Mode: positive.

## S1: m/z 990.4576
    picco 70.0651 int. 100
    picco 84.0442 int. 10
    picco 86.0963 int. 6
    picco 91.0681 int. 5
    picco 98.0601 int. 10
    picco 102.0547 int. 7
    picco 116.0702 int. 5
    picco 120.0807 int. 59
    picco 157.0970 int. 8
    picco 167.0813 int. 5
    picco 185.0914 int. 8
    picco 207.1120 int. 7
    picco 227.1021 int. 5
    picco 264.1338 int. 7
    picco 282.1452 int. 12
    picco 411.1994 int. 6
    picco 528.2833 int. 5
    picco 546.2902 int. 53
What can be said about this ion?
Small ions: 120.0807 C8H10N+, 102.0547 C4H8NO2+, 98.0601 C5H8NO+, 86.0963 C5H12N+, 84.0442 C4H6NO+, 70.0651 C4H8N+. Often a marker: 120.0807 (phenylalanine immonium), 70.0651 (proline immonium); isomers are possible. No confident formula. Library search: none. Elutes at 296 s.

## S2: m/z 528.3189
    picco 70.0651 int. 64 C4H8N+
    picco 72.0807 int. 58 C4H10N+
    picco 86.0964 int. 100 C5H12N+
    picco 157.1334 int. 34 C8H17N2O+
    picco 159.0915 int. 20 C10H11N2+
    picco 185.1284 int. 36 C9H17N2O2+
    picco 185.1645 int. 19 C10H21N2O+
    picco 211.1438 int. 7 C11H19N2O2+
    picco 213.1593 int. 19 C11H21N2O2+
    picco 229.1546 int. 13 C11H21N2O3+
    picco 245.1857 int. 13 C12H25N2O3+
    picco 284.1964 int. 43 C14H26N3O3+
    picco 301.1535 int. 9 C17H21N2O3+
    picco 318.1804 int. 8 C17H24N3O3+
    picco 369.2848 int. 8 C19H37N4O3+
    picco 397.2797 int. 12 C20H37N4O4+
    picco 415.2328 int. 10 C22H31N4O4+
    picco 528.3152 int. 17 precursor
Identity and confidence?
Best ion formula, uncertain: C28H42N5O5+. Elutes at 291 s.

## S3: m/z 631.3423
    picco 66.8878 int. 2
    picco 70.0651 int. 3 C4H8N+
    picco 86.0961 int. 4 C5H12N+
    picco 91.0671 int. 4
    picco 187.0862 int. 2 C11H11N2O+
    picco 207.9424 int. 2
    picco 276.1307 int. 3
    picco 303.1444 int. 2
    picco 304.1284 int. 2
    picco 322.1382 int. 9
    picco 389.2165 int. 8
    picco 435.2213 int. 18
    picco 532.2733 int. 21 C24H39N5NaO7+ (loss of C5H9NO)
    picco 631.3415 int. 100 precursor
Annotation?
Ion C29H48N6NaO8+, likely [M+Na]+ of C29H48N6O8; structure open. Another ion of the same compound would help confirm this. Elutes at 303 s.

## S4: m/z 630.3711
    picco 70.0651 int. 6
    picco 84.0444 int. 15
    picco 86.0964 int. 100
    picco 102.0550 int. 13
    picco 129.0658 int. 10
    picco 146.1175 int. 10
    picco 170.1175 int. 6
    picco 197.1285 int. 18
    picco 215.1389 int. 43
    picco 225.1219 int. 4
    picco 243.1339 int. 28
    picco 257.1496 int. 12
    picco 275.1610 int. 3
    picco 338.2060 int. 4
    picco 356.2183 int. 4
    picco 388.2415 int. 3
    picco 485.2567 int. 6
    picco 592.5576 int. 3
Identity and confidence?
Small ions: 129.0658 C5H9N2O2+, 102.0550 C4H8NO2+, 86.0964 C5H12N+, 84.0444 C4H6NO+, 70.0651 C4H8N+. Often a marker: 86.0964 (leucine or isoleucine immonium), 84.0444 (glutamate or glutamine fragment); isomers are possible. Formula candidates: C29H52N5O10+ (91% of fragment height). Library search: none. Elutes at 297 s.

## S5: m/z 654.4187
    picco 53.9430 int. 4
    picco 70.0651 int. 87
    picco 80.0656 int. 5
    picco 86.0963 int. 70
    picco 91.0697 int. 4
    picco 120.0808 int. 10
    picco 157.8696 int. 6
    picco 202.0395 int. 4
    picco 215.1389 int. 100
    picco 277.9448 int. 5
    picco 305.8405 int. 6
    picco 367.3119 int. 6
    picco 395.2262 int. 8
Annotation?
Small ions: 120.0808 C8H10N+, 86.0963 C5H12N+, 70.0651 C4H8N+. Often a marker: 86.0963 (leucine or isoleucine immonium), 70.0651 (proline immonium); isomers are possible. No confident formula. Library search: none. Elutes at 303 s.

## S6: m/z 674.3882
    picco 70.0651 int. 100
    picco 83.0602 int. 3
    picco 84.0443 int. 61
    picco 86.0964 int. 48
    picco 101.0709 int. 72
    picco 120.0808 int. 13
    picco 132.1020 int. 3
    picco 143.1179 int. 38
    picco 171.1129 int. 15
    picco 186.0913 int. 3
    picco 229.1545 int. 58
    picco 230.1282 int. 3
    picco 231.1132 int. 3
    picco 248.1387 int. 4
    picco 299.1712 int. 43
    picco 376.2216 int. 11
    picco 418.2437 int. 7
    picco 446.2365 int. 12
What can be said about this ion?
Small ions: 143.1179 C7H15N2O+, 120.0808 C8H10N+, 101.0709 C4H9N2O+, 86.0964 C5H12N+, 84.0443 C4H6NO+, 70.0651 C4H8N+. Often a marker: 86.0964 (leucine or isoleucine immonium), 84.0443 (glutamate or glutamine fragment), 70.0651 (proline immonium); isomers are possible. No confident formula. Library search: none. Elutes at 299 s.

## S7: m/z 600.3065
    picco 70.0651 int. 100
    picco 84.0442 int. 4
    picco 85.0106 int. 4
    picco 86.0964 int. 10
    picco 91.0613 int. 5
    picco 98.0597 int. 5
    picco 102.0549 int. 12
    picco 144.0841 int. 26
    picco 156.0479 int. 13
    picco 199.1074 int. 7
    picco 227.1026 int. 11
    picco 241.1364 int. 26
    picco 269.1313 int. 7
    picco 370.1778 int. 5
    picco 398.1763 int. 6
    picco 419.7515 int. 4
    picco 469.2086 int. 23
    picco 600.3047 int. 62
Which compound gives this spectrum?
Small ions: 102.0549 C4H8NO2+, 86.0964 C5H12N+, 70.0651 C4H8N+. Often a marker: 70.0651 (proline immonium); isomers are possible. No confident formula. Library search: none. Elutes at 303 s.

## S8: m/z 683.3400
    picco 70.0652 int. 10 C4H8N+
    picco 84.0444 int. 5 C4H6NO+
    picco 86.0965 int. 23 C5H12N+
    picco 101.0711 int. 3
    picco 102.0550 int. 6 C4H8NO2+
    picco 120.0808 int. 100 C8H10N+
    picco 129.0660 int. 3
    picco 177.1025 int. 7 C10H13N2O+
    picco 197.1283 int. 3
    picco 205.0988 int. 4
    picco 215.1387 int. 6 C10H19N2O3+
    picco 243.1338 int. 4
    picco 276.1331 int. 5
    picco 387.1644 int. 3
    picco 390.2038 int. 3
    picco 405.1767 int. 17 C19H25N4O6+
    picco 490.2676 int. 11
    picco 518.2618 int. 5 C25H36N5O7+
Best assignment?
Best ion formula, uncertain: C34H47N6O9+. Elutes at 290 s.

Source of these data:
Organism: Homo sapiens
MS platform: Q Exactive
Clinical group: cystic fibrosis
Treatment: before Trikafta
Study: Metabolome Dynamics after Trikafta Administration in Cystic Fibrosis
